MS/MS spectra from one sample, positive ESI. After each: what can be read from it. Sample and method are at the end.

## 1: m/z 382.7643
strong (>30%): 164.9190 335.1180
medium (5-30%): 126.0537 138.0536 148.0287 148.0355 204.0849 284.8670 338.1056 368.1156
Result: Small ions: 138.0536 C7H8NO2+, 126.0537 C6H8NO2+. Elutes at 39 s.

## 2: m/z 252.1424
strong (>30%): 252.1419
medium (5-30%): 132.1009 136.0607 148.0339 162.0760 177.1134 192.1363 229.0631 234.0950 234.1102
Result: Ion formula probably C10H22NO6+. This spectrum alone may not be enough to confirm it. Elutes at 40 s.

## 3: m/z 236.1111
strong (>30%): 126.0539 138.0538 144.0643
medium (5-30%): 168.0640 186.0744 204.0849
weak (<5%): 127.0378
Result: [M+H]+ of C9H17NO6; probably Methyl 2-acetamido-2-deoxy-glucopyranoside, COC1OC(CO)C(O)C(O)C1NC(C)=O or a near isomer. Class: Organooxygen compounds. Elutes at 56 s.
Annotated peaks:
- 126.0539: C6H8NO2+
- 138.0538: C7H8NO2+ loss of C2H10O4
- 144.0643: C6H10NO3+ loss of C3H8O3
- 168.0640: C8H10NO3+ loss of CH8O3
- 186.0744: C8H12NO4+ loss of CH6O2
- 204.0849: C8H14NO5+ loss of CH4O

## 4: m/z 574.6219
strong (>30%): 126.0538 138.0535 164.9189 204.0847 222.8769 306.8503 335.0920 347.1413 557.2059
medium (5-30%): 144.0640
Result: Small ions: 144.0640 C6H10NO3+, 138.0535 C7H8NO2+, 126.0538 C6H8NO2+. Elutes at 39 s.

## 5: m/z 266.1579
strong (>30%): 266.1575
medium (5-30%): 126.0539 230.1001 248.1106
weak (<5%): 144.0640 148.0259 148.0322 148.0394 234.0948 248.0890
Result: Ion formula probably C11H24NO6+. This spectrum alone may not be enough to confirm it. Elutes at 56 s.

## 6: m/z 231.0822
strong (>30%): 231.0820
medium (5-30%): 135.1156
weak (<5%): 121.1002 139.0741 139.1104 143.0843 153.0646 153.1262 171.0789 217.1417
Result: Small ions: 153.0646 C7H9N2O2+, 143.0843 C11H11+. Elutes at 44 s.

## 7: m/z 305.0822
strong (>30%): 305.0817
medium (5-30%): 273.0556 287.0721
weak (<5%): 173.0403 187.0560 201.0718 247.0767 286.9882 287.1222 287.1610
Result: Precursor loses H2O to 287.0721, CH4O to 273.0556, C5H8O4 to 173.0403. Elutes at 45 s.

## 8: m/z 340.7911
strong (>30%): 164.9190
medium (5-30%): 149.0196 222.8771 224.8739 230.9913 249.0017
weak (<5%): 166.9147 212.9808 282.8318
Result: Likely inorganic or metal-containing ion. Elutes at 38 s.

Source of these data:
Listed for the study as a whole: Synechococcus, environmental samples
MS platform: Orbitrap Fusion
Preparation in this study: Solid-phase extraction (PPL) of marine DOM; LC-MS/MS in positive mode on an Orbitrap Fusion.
Run details: method: positive mode MS2, Orbitrap Fusion; material: algal extract diluted in marine DOM
Dataset: DOM Interlab-LCMS 2021 - lab20
